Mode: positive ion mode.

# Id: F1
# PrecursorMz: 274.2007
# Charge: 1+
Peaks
86.061   42 C4H8NO+
86.097   51 C5H12N+
87.045   43 C4H7O2+
90.092   37 C4H12NO+
95.051   46
95.086   34 C7H11+
97.065   38 C6H9O+
99.044   91 C5H7O2+
100.076   55 C5H10NO+
101.060   73 C5H9O2+
104.071   45 C4H10NO2+
109.065   41 C7H9O+
111.044   54 C6H7O2+
111.082   50
123.080   37 C8H11O+
128.071   41 C6H10NO2+
129.056   48
129.067   38
137.060   48 C8H9O2+
139.075   43 C8H11O2+
153.091   71
181.098   47
195.104   53
199.097   37
205.122   37
211.133   44 C12H19O3+ (C2H9NO lost)
212.168   40
223.096   44
223.136   53
228.160   36 C12H22NO3+ (C2H6O lost)
230.175   100 C12H24NO3+ (C2H4O lost)
241.107   73
241.143   53
258.135   36
259.118   60
274.204   37 C14H28NO4+ (precursor)
Interpretation: Best ion formula, uncertain: C14H28NO4+. It comes off at 2.1 min.

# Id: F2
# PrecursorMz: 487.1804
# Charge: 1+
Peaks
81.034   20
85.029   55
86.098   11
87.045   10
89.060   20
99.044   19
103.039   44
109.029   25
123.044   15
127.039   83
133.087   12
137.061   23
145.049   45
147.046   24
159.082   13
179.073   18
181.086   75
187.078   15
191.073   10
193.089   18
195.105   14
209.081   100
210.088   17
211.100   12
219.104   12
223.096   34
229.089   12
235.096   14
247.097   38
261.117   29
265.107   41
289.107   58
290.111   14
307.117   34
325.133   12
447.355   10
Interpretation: Losses from the precursor: C6H12O6 to 307.117. Fragments with one fitting formula: 123.044 C7H7O2+, 109.029 C6H5O2+, 103.039 C4H7O3+, 99.044 C5H7O2+, 89.060 C4H9O2+, 85.029 C4H5O2+, 81.034 C5H5O+. Often a marker: 89.060 (polyethylene glycol unit); isomers are possible. It comes off at 2.1 min.

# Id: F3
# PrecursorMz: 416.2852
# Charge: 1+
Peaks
87.045   4 C4H7O2+
89.060   100 C4H9O2+
90.063   5
133.086   90
134.089   7
177.112   32 C8H17O4+
221.138   5 C10H21O5+
283.175   5 C12H27O7+
327.201   4 C14H31O8+ (C4H11NO lost)
371.227   58 C16H35O9+ (C2H7N lost)
372.231   14
416.285   15 C18H42NO9+ (precursor)
Interpretation: Ion C18H42NO9+, likely [M+NH4]+ of C18H38O9; structure open. Class: Organooxygen compounds. It comes off at 2.1 min.
Chance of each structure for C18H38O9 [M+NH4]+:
- 3,6,9,12,15,18,21,24-octaoxahexacosan-1-ol, CCOCCOCCOCCOCCOCCOCCOCCOCCO 0.41
- something else 0.59

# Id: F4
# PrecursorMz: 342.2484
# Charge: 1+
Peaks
81.034   6 C5H5O+
85.029   4
87.045   8 C4H7O2+
89.060   29 C4H9O2+
103.076   11 C5H11O2+
109.029   4 C6H5O2+
133.086   25
140.047   5
147.101   4 C7H15O3+
155.070   6 C8H11O3+
177.112   5 C8H17O4+
181.049   100
182.053   9
199.060   4
239.149   27 C10H23O6+
240.152   4
297.190   13 C13H29O7+ (C2H7N lost)
325.092   7
327.200   4
Interpretation: Ion C15H36NO7+, likely [M+NH4]+ of C15H32O7; structure open. It comes off at 2.1 min.

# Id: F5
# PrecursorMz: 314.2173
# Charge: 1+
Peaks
86.061   3
87.045   3
89.060   67 C4H9O2+
90.064   3
99.045   4
103.076   100 C5H11O2+
104.079   6
109.065   3
114.055   4
133.086   46
134.089   4
141.091   3
147.102   30 C7H15O3+
149.060   8 C9H9O2+
151.039   3
177.112   13
183.102   5 C10H15O3+
253.164   3
297.191   51 C13H29O7+ (NH3 lost)
298.194   10
Interpretation: Likely hexaethylene glycol monomethyl ether, COCCOCCOCCOCCOCCOCCO (C13H28O7, [M+NH4]+). It comes off at 2.1 min.
Chance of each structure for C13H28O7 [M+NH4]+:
- hexaethylene glycol monomethyl ether, COCCOCCOCCOCCOCCOCCO 0.79
- something else 0.21

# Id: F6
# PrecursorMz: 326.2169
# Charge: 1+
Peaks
85.065   6 C5H9O+
87.045   78 C4H7O2+
88.049   4
89.060   100 C4H9O2+
93.071   5
95.050   8 C6H7O+
95.086   6 C7H11+
97.065   6 C6H9O+
99.044   15 C5H7O2+
103.039   19 C4H7O3+
103.076   32 C5H11O2+
109.065   8 C7H9O+
123.082   9
125.060   5 C7H9O2+
125.096   8
133.086   64
135.080   7 C9H11O+
139.077   5 C8H11O2+
147.104   8
149.096   6 C10H13O+
151.077   4
153.093   5
159.065   17 C7H11O4+
165.093   5
169.134   5
177.112   18 C8H17O4+
195.125   6
208.032   4
281.160   11 C12H25O7+ (C2H7N lost)
283.175   31 C12H27O7+ (C2H5N lost)
291.148   5
307.157   4
308.158   6
309.173   6
311.171   12
326.222   11 C14H32NO7+ (precursor)
Interpretation: Best ion formula, uncertain: C14H32NO7+. It comes off at 2.1 min.

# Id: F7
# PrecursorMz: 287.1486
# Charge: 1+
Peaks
98.060   4
99.044   5 C5H7O2+
100.076   4
107.049   29 C7H7O+
111.044   3
123.044   13 C7H7O2+
125.060   4 C7H9O2+
135.044   7 C8H7O2+
135.080   14 C9H11O+
139.039   5 C7H7O3+
149.096   4 C10H13O+
163.039   4
163.075   53
164.079   7
167.070   100 C9H11O3+
168.074   12
193.086   6 C11H13O3+ (C3H10O3 lost)
195.101   40 C11H15O3+ (C3H8O3 lost)
196.105   6
207.138   5 C13H19O2+ (CH4O4 lost)
211.096   8 C11H15O4+ (C3H8O2 lost)
213.112   39 C11H17O4+ (C3H6O2 lost)
214.115   5
214.144   4
235.096   3
252.159   5
253.106   5 C13H17O5+ (CH6O lost)
287.147   3 C14H23O6+ (precursor)
Interpretation: Ion C14H23O6+, likely [M+H]+ of C14H22O6; structure open. It comes off at 2.2 min.
Chance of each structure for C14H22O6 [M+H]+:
- COc1cc(CCCO)cc(OC)c1OC(CO)CO 0.14
- something else 0.86

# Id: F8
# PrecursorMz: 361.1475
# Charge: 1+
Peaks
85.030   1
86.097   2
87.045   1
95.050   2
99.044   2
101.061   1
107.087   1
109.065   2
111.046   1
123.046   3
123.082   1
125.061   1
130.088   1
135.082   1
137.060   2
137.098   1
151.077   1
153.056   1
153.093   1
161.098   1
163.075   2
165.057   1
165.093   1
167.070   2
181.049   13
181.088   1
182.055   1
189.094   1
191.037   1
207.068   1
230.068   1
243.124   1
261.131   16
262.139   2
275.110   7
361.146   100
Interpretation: Fragments with one fitting formula: 109.065 C7H9O+, 99.044 C5H7O2+, 95.050 C6H7O+, 86.097 C5H12N+. It comes off at 2.2 min.

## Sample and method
Listed for the study as a whole: Homo sapiens, environmental samples
Acquired on: Orbitrap (Q-Exactive)
Preparation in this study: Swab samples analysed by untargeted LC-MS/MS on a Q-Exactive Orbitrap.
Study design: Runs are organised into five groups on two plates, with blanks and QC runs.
Material: swab
Repository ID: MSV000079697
